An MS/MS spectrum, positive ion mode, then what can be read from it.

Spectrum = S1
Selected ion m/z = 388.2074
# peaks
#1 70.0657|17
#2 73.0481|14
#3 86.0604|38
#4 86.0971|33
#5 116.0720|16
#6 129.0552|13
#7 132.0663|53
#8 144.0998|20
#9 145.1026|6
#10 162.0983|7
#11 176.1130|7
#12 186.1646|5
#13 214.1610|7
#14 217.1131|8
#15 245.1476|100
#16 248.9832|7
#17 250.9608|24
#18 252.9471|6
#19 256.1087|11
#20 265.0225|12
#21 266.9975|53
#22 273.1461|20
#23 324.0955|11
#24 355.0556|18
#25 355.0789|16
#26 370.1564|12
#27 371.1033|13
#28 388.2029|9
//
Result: Best ion formula, uncertain: C17H30N3O7+. It comes off at 299 s.

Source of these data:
Source given for the study: vinegar
Mass spectrometer: Agilent 5977B,  TripleTOF5600
Material: commercial vinegar
Dataset: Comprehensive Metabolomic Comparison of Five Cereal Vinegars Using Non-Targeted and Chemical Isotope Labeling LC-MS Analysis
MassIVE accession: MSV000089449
